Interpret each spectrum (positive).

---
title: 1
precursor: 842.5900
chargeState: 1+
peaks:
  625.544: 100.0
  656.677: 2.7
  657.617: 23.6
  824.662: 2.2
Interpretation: Ion formula probably C46H85NO10P+. RT 43.4 min.
Fragment ions: 657.617 C44H81O3+

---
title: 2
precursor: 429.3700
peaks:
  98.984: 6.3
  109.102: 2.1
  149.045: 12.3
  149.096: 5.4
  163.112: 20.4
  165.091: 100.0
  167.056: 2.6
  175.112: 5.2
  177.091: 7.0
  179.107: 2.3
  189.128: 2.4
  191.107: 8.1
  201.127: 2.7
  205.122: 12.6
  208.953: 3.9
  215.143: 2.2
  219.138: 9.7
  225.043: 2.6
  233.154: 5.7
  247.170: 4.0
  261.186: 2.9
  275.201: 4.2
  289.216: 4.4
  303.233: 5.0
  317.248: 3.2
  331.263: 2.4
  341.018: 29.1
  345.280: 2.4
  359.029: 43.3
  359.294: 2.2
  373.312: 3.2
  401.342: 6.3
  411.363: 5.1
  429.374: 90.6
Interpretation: Ion formula probably C29H49O2+. This scan alone may not settle the call. RT 43.1 min.
Fragment ions: 149.096 C10H13O+ | 163.112 C11H15O+ | 165.091 C10H13O2+ | 175.112 C12H15O+ | 177.091 C11H13O2+ | 191.107 C12H15O2+ | 205.122 C13H17O2+ | 219.138 C14H19O2+ | 233.154 C15H21O2+ | 275.201 C18H27O2+ | 289.216 C19H29O2+ | 303.233 C20H31O2+ | 401.342 C27H45O2+ | 411.363 C29H47O+ | 429.374 C29H49O2+ (precursor)
Candidates for C29H48O2 [M+H]+, with the chance of each: Cc1c(C)c2c(c(C)c1O)CCC(C)(C=CCC(C)CCCC(C)CCCC(C)C)O2 16% | none of these 84%

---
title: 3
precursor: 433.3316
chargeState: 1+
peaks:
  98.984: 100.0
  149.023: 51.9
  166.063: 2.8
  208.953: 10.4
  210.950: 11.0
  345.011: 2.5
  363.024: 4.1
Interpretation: Ion formula probably C27H45O4+. Much of the strong signal is not assigned to this ion. RT 42.9 min.

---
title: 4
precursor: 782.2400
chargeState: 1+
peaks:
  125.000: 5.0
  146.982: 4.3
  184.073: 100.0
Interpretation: Ion formula probably C36H44ClF2N3O10P+. RT 43.1 min.
Candidates for C36H43ClF2N3O10P [M+H]+, with the chance of each: CC(=O)c1cn(CC(=O)N2CC(F)CC2C(=O)NCc2cccc(Cl)c2F)c2cc(P(=O)(OCOC(=O)C(C)(C)C)OCOC(=O)C(C)(C)C)ccc12 33% | none of these 67%

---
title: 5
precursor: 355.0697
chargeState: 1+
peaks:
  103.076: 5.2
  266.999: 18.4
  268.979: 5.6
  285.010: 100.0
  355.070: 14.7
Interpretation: Reads as siloxane background ion. RT 43.2 min.

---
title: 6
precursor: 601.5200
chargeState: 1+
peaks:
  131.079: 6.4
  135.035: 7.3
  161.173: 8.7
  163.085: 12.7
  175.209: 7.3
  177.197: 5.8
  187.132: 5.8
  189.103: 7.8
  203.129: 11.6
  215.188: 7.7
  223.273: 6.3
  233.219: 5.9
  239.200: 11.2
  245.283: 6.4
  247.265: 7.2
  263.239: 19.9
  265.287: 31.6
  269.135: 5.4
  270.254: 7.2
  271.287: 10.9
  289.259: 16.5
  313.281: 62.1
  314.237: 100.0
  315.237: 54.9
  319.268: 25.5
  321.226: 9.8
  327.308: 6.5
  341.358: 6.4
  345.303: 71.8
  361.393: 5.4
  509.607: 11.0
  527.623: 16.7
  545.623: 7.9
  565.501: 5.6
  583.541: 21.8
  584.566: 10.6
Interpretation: Composition C39H69O4+; not identified further. This scan alone may not settle the call. Much of the strong signal is not assigned to this ion. RT 43.0 min.

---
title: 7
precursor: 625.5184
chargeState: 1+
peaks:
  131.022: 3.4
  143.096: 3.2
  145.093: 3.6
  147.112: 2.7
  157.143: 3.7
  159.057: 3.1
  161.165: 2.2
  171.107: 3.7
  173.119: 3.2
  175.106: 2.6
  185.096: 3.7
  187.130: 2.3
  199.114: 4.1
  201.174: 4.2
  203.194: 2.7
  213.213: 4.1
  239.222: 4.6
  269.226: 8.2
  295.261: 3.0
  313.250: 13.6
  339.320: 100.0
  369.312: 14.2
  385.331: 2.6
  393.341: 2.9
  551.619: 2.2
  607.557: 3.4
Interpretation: Ion formula probably C41H69O4+. Much of the strong signal is not assigned to this ion. RT 42.7 min.

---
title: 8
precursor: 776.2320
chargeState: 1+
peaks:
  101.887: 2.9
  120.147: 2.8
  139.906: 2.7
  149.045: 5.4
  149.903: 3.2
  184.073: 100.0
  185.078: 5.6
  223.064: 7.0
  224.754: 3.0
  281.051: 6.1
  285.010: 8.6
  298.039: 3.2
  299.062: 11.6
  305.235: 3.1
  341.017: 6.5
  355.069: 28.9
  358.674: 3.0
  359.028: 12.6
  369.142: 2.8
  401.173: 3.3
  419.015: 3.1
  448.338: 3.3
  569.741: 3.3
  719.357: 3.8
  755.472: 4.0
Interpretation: Reads as siloxane background ion. RT 42.7 min.

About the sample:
Organism: Mus musculus
MS platform: LTQ Orbitrap Velos
Preparation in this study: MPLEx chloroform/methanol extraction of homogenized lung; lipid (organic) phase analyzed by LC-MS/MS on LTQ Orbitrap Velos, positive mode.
Material: lung
Time: 2 days
Method: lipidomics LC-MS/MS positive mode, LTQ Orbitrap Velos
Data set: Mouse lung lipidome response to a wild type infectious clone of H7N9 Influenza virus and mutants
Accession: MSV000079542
